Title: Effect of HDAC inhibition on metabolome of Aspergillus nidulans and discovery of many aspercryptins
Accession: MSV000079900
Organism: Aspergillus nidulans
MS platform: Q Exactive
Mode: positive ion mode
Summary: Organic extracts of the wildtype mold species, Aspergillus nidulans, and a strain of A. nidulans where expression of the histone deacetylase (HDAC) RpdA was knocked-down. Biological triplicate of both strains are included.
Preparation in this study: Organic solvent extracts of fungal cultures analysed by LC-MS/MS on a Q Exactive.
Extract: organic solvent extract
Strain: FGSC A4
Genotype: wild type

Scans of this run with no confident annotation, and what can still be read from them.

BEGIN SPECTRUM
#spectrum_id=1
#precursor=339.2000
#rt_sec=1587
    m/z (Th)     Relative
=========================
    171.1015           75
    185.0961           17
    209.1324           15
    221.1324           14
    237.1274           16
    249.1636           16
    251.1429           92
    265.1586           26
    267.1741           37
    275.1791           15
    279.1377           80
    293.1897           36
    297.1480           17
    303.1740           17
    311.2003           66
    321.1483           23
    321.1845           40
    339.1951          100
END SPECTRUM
No annotation.

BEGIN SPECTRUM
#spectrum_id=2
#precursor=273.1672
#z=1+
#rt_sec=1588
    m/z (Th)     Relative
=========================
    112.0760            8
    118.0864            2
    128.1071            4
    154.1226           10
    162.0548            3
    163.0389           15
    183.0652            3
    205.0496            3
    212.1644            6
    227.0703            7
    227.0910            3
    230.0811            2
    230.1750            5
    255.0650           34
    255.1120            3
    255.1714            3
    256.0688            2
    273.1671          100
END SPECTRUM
Low-mass fragments fit 112.0760 C6H10NO+.

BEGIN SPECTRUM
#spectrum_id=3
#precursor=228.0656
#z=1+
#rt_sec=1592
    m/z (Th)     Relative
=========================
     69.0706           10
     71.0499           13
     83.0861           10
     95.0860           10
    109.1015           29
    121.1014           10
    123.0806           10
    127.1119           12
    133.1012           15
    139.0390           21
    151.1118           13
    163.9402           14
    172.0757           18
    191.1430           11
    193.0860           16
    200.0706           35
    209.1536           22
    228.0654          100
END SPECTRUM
Ion C13H10NO3+, likely [M+H]+ of C13H9NO3; structure open.

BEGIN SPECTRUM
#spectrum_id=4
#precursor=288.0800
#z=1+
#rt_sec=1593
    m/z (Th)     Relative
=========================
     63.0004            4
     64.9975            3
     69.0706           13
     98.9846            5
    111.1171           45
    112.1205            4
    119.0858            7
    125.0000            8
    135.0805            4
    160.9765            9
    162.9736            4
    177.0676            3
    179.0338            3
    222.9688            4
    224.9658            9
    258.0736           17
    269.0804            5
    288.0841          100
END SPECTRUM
Low-mass fragments fit 119.0858 C9H11+, 69.0706 C5H9+.

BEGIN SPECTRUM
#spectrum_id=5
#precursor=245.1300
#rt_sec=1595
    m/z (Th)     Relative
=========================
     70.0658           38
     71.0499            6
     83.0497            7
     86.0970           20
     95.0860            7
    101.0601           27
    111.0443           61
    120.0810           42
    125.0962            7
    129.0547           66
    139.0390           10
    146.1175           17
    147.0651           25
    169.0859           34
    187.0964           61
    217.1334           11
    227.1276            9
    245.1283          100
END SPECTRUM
Low-mass fragments fit 120.0810 C8H10N+, 111.0443 C6H7O2+, 101.0601 C5H9O2+, 95.0860 C7H11+, 86.0970 C5H12N+, 83.0497 C5H7O+, 71.0499 C4H7O+, 70.0658 C4H8N+.

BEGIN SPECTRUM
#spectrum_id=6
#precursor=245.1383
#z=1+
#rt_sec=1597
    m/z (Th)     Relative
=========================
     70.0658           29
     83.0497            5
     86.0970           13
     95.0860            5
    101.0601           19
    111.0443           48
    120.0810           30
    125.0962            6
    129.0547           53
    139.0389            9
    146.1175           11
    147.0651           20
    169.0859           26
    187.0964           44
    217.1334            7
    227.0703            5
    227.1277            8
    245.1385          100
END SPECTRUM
Mass differences fit H2O to 227.1277. Low-mass fragments fit 120.0810 C8H10N+, 111.0443 C6H7O2+, 101.0601 C5H9O2+, 95.0860 C7H11+, 86.0970 C5H12N+, 83.0497 C5H7O+, 70.0658 C4H8N+.

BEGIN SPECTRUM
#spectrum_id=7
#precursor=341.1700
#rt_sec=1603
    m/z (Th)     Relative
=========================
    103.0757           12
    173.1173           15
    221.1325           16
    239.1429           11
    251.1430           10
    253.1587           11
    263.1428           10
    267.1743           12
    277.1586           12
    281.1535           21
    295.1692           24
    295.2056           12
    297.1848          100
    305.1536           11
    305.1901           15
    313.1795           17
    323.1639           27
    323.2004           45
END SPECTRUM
Low-mass fragments fit 103.0757 C5H11O2+.

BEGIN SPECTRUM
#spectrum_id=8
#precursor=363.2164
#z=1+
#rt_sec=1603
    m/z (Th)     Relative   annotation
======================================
    149.0234           14    C8H5O3+
    253.1586           17   C18H21O+
    263.1429           13   C19H19O+
    271.1691           19 C18H23O2+ (C3H8O3 lost)
    281.1537           25 C19H21O2+ (C2H10O3 lost)
    285.1847           19 C19H25O2+ (C2H6O3 lost)
    299.0549           71
    299.1641           28 C19H23O3+ (C2H8O2 lost)
    301.1797          100 C19H25O3+ (C2H6O2 lost)
    303.0498           22
    309.1849           20 C21H25O2+ (3 H2O lost)
    317.0657           12
    327.0497           16
    327.1597           14
    327.1953           66 C21H27O3+ (2 H2O lost)
    345.0604           40
    345.1699           36
    345.2053           42 C21H29O4+ (H2O lost)
END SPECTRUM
Ion C21H31O5+, likely [M+H]+ of C21H30O5; structure open. Estimated probability 0.79.
Ranked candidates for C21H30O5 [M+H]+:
- CC12CCC(=O)C=C1CCC1C2C(=O)CC2(C)C1CCC2(O)C(O)CO (0.19)
- 6-Hydroxycorticosterone, CC12CCC(=O)C=C1C(O)CC1C2C(O)CC2(C)C(C(=O)CO)CCC12 (0.08)
- 1alpha-Hydroxycorticosterone, CC12CC(O)C3C(CCC4=CC(=O)CC(O)C43C)C1CCC2C(=O)CO (0.08)
- Hydrocortisone, CC12CCC(=O)C=C1CCC1C2C(O)CC2(C)C1CCC2(O)C(=O)CO (0.07)
- other (0.58)

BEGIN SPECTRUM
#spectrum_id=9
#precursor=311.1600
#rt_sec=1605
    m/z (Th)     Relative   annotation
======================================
    101.0602           22    C5H9O2+
    115.0756           14   C6H11O2+
    120.0810           34    C8H10N+
    134.0602           51    C8H8NO+
    136.0758           45   C8H10NO+
    157.1013           18    C12H13+
    162.0550          100   C9H8NO2+
    171.1169           16    C13H15+
    205.0968           16 C11H13N2O2+
    209.1328           15
    237.1638           24
    251.1428           23
    265.1585           14
    275.1793           14
    283.1444           22
    293.1536           25
    293.1898           41
    311.1636           41  precursor
END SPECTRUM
Tentative composition C15H23N2O5+. Estimated probability 0.65.

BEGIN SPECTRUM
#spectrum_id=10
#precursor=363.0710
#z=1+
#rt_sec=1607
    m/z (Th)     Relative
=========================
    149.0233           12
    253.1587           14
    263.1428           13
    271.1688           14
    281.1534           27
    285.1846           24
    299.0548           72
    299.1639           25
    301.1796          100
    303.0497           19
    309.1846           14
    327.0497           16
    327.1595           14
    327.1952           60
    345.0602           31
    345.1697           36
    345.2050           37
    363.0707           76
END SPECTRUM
Composition C17H15O9+; not identified further. Some main peaks are unassigned, so the spectrum may be mixed.

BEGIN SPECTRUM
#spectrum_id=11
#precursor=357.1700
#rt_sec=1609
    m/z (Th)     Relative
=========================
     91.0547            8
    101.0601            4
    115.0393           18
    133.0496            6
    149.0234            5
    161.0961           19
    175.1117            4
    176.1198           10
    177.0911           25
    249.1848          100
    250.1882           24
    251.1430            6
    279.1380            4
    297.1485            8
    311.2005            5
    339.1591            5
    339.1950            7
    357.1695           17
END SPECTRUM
Composition C21H25O5+; not identified further.

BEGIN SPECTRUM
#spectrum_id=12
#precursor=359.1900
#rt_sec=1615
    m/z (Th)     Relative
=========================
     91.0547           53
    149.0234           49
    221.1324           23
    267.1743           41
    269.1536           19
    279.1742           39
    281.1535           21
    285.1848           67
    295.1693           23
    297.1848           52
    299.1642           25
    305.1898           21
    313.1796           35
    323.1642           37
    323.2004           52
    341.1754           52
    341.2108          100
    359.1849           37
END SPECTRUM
Low-mass fragments fit 91.0547 C7H7+.

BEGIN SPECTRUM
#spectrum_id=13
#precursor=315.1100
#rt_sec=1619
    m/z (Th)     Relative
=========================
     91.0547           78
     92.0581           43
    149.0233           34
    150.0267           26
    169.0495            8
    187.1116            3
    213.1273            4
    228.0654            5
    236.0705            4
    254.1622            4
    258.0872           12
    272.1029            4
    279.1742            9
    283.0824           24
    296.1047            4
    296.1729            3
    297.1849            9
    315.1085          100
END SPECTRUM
Formula candidates: C15H15N4O4+ 0.10. Low-mass fragments fit 91.0547 C7H7+.

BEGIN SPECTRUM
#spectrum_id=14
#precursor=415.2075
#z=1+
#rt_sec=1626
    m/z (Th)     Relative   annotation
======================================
     89.0602            3
    113.0599            9    C6H9O2+
    114.0551            6   C5H8NO2+
    131.0815           65 C5H11N2O2+
    147.0439            6    C9H7O2+
    155.0814            4 C7H11N2O2+
    173.0920          100 C7H13N2O3+
    179.0338            4
    191.1024            4
    285.1444            5 C13H21N2O5+
    299.1274            3
    303.1555            4
    317.1380            4 C18H21O5+ (CH10N2O3 lost)
    345.1335            5
    354.0966            4
    354.2057            4
    363.1434           16
    398.1595            6
END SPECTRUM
Tentative composition C19H31N2O8+. Estimated probability 0.65.

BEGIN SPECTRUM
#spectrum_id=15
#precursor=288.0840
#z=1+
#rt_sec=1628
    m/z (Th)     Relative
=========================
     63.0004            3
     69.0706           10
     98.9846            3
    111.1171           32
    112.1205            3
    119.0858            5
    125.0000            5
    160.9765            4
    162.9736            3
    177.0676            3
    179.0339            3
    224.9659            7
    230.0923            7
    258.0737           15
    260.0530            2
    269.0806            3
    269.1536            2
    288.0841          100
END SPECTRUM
Ion C13H15NNaO5+, likely [M+Na]+ of C13H15NO5; structure open.

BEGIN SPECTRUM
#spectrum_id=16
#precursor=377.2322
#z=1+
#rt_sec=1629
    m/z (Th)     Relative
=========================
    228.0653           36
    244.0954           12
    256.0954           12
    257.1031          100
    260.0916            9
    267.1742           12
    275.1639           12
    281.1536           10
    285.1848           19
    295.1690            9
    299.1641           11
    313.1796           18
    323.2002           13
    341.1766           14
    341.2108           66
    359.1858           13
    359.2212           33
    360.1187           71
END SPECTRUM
Ion C22H33O5+, likely [M+H]+ of C22H32O5; structure open. Some main peaks are unassigned, so the spectrum may be mixed.

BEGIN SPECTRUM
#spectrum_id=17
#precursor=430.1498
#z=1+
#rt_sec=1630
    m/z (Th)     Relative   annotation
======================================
     89.0602            6    C4H9O2+
     98.9846           24
    133.0860           11   C6H13O3+
    157.0859            5   C8H13O3+
    208.9530            7
    220.0608            5 C11H10NO4+
    237.0393            4   C11H9O6+
    284.0549           10 C15H10NO5+
    326.0658           57 C17H12NO6+
    327.0733           13 C17H13NO6+•
    340.0812            6 C18H14NO6+ (C4H10O2 lost)
    354.0970            8 C19H16NO6+ (C3H8O2 lost)
    359.0289            6
    366.1332            5 C21H20NO5+ (CH2O2 + H2O lost)
    384.1450            6 C21H22NO6+ (CH2O2 lost)
    394.1283           36 C22H20NO6+ (2 H2O lost)
    412.1388           74 C22H22NO7+ (H2O lost)
    430.1492          100  precursor
END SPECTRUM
Ion C22H24NO8+, likely [M+H]+ of C22H23NO8; structure open. Estimated probability 0.85.

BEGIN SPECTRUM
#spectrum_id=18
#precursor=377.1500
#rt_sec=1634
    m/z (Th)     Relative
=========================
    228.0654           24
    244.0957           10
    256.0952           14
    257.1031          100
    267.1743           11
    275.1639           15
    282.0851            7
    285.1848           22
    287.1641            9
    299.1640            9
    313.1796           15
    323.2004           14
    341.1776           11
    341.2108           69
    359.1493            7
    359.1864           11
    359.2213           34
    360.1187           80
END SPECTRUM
Probably not a sample metabolite as such: calcium adduct ion, CaC16H28NO5Na+. Estimated probability 0.52.

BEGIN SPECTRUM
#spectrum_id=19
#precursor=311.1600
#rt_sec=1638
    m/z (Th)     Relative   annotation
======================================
    101.0602            7    C5H9O2+
    134.0602           46    C8H8NO+
    157.1012           11    C12H13+
    161.1073           10  C10H13N2+
    162.0550          100   C9H8NO2+
    171.1169            8    C13H15+
    209.1326           12
    211.1482            7
    223.1481            7
    237.1639           12
    239.1428            8
    251.1431           10
    265.1588            7
    265.1951            8
    275.1792            7
    293.1537           12
    293.1899           24
    311.1646           20  precursor
END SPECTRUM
Tentative composition C15H23N2O5+. Estimated probability 0.65.

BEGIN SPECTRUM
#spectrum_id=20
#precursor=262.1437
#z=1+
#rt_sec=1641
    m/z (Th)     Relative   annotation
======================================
    178.0498            2
    193.0735           75 C10H11NO3+•
    194.0813          100 C10H12NO3+ (C5H8 lost)
    195.0846            3
    233.0809            9
    234.0843            2
    262.1437           66  precursor
END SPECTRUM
[M+H]+ of C15H19NO3; probably Zinnimidine, COc1c(C)c(OCC=C(C)C)cc2c1CN=C2O or a near isomer. Estimated probability 0.86.
Ranked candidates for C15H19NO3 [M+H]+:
- Zinnimidine, COc1c(C)c(OCC=C(C)C)cc2c1CN=C2O (0.49)
- other (0.51)

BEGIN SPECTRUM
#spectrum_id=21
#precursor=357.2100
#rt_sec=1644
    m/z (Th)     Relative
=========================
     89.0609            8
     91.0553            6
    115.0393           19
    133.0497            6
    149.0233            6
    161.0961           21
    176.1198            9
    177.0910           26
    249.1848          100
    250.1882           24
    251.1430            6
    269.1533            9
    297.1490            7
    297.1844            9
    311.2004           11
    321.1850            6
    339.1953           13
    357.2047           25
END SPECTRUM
Formula candidates: C19H33O4S+ 0.13. Low-mass fragments fit 115.0393 C5H7O3+, 91.0553 C7H7+.

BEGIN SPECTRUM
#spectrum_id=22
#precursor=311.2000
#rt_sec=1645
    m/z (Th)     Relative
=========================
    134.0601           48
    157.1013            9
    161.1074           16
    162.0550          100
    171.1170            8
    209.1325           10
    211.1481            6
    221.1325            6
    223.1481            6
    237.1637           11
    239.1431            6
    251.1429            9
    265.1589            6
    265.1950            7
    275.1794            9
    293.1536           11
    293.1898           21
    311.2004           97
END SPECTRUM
Probably not a sample metabolite as such: calcium adduct ion, CaC15H31N2O2+. Estimated probability 0.52.

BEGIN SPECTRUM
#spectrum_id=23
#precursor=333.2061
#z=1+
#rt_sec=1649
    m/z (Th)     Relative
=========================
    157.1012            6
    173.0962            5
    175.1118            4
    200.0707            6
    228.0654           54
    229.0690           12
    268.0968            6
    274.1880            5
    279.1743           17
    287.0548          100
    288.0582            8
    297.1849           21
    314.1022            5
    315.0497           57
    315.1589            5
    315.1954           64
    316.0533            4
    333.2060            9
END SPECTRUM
Ion C20H29O4+, likely [M+H]+ of C20H28O4; structure open. Some main peaks are unassigned, so the spectrum may be mixed.

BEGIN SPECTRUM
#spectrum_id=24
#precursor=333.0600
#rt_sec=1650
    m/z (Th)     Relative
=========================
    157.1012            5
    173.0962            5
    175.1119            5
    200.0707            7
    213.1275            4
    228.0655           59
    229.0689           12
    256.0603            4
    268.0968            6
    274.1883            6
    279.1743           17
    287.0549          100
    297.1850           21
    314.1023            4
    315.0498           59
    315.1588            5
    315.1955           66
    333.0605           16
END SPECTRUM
Tentative composition C16H13O8+.

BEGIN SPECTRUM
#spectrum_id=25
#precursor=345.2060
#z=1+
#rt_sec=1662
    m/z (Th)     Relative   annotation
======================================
    167.0703           18   C9H11O3+
    179.1180           62
    183.1169           15    C14H15+
    187.1118           12   C13H15O+
    225.1274           29   C16H17O+
    239.1429           15   C17H19O+
    253.1587           15 C18H21O+ (C3H8O3 lost)
    267.1380           12 C18H19O2+ (C3H10O2 lost)
    267.1744           34 C19H23O+ (C2H6O3 lost)
    281.1899           18 C20H25O+ (CH2O2 + H2O lost)
    283.1691           12 C19H23O2+ (C2H6O2 lost)
    285.1487           13 C18H21O3+ (C3H8O lost)
    285.1849           26 C19H25O2+ (C2H4O2 lost)
    291.1743           28 C21H23O+ (3 H2O lost)
    301.1798           24 C19H25O3+ (C2H4O lost)
    309.1849           45 C21H25O2+ (2 H2O lost)
    327.1954          100 C21H27O3+ (H2O lost)
    345.2059           43  precursor
END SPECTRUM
Ion C21H29O4+, likely [M+H]+ of C21H28O4; structure open. Estimated probability 0.85.
Ranked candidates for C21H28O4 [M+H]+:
- 21-Deoxycortisone, CC(=O)C1(O)CCC2C3CCC4=CC(=O)CCC4(C)C3C(=O)CC21C (0.29)
- CC1OC2C(=O)C3C(CC=C4CC(O)CCC43C)C3C(=O)CC1C23C (0.10)
- CC(=O)C1CCC2C3C(=O)CC4CC(=O)CCC4(C)C3C(=O)CC12C (0.08)
- Stizophyllin, CC(=O)C1=CCC2C3=CCC4=CC(O)C(O)CC4(C)C3CC(O)C12C (0.06)
- other (0.47)
